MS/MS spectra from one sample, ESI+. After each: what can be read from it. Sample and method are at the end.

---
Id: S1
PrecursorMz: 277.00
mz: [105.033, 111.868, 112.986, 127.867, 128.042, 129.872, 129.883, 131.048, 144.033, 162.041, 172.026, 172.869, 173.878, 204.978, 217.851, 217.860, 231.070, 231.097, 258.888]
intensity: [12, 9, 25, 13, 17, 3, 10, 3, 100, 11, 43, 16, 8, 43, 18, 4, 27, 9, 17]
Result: Reads as inorganic or metal-containing ion. A better scan would help confirm this. RT 4.9 min.

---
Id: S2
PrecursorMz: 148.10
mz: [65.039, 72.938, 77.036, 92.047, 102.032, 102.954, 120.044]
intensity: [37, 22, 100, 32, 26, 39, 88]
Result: Reads as inorganic or metal-containing ion. A better scan would help confirm this. RT 4.9 min.

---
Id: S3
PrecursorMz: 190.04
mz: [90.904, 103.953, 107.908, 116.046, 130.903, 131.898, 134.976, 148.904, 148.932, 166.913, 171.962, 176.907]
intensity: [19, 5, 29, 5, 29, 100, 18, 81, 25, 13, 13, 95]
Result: Reads as inorganic or metal-containing ion. A better scan would help confirm this. RT 4.9 min.

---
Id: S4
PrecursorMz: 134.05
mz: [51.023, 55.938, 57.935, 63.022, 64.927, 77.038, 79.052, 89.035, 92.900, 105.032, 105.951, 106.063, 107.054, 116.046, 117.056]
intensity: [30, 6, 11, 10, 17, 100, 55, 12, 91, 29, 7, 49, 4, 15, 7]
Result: Reads as inorganic or metal-containing ion. A better scan would help confirm this. RT 4.9 min.

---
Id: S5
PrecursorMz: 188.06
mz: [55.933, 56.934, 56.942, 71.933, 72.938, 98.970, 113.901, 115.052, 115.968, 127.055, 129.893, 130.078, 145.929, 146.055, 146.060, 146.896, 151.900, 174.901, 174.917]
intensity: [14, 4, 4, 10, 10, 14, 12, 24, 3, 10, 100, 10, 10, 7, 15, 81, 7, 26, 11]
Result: Reads as inorganic or metal-containing ion. RT 4.9 min.

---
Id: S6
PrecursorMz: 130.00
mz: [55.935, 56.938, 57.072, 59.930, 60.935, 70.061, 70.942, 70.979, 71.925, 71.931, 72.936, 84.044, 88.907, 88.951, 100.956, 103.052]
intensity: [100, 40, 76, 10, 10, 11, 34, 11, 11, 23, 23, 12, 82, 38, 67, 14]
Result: Reads as inorganic or metal-containing ion. A better scan would help confirm this. RT 4.9 min.

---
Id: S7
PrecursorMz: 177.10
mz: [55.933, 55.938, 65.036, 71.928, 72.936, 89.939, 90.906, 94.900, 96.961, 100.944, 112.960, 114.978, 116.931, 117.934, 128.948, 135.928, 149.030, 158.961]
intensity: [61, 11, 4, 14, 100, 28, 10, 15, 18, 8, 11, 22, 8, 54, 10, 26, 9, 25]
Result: Reads as inorganic or metal-containing ion. RT 4.9 min.

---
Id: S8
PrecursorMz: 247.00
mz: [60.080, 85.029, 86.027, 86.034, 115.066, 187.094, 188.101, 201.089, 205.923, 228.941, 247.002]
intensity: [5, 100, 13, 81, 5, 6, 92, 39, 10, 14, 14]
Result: Reads as inorganic or metal-containing ion. A better scan would help confirm this. RT 4.9 min.

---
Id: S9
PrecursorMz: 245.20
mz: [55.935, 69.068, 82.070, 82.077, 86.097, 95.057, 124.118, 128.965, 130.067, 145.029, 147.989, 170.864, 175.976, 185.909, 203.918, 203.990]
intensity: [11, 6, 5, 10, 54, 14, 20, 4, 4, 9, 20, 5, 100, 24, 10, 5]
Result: Reads as inorganic or metal-containing ion. A better scan would help confirm this. RT 4.9 min.

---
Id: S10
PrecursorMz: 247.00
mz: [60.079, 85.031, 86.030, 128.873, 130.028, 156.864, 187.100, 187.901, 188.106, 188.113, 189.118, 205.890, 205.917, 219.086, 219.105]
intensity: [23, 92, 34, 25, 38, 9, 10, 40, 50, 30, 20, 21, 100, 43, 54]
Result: Reads as inorganic or metal-containing ion. A better scan would help confirm this. RT 4.9 min.

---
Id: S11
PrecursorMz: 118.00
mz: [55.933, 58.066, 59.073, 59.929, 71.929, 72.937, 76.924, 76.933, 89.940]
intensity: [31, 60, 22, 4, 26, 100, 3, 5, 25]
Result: Reads as inorganic or metal-containing ion. RT 4.9 min.

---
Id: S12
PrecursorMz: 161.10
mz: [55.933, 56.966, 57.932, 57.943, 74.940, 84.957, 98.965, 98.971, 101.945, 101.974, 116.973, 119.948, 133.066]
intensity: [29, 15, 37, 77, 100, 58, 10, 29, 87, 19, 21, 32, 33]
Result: Reads as inorganic or metal-containing ion. A better scan would help confirm this. RT 4.9 min.

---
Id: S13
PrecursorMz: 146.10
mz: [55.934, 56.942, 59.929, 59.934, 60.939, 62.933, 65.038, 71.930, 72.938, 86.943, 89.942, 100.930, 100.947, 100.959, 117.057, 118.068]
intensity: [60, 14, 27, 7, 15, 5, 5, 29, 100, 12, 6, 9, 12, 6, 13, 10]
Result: Reads as inorganic or metal-containing ion. RT 4.9 min.

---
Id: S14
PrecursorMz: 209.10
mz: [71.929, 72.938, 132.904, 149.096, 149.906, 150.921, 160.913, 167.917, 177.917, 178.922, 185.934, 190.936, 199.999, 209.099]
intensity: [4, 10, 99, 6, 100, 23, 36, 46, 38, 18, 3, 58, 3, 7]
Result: Reads as inorganic or metal-containing ion. RT 4.9 min.

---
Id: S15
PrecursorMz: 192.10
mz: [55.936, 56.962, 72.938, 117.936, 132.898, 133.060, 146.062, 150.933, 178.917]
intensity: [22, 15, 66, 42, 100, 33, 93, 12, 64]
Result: Reads as inorganic or metal-containing ion. A better scan would help confirm this. RT 4.9 min.

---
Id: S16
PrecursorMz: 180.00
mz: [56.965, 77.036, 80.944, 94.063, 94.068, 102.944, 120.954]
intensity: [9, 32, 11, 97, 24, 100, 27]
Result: Reads as inorganic or metal-containing ion. A better scan would help confirm this. RT 4.9 min.

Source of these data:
Species: Mus musculus
Acquired on: ABI Sciex 5600 TripleTOF
Preparation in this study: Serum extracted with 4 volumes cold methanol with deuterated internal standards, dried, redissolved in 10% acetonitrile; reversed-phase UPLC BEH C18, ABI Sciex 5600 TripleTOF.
Run details: genotype: wild type; treatment: PCB126; material: serum; chromatography: Reversed phase; ACQUITY UPLC BEH C18 (100 x 2.1mm,1.7um)
Project: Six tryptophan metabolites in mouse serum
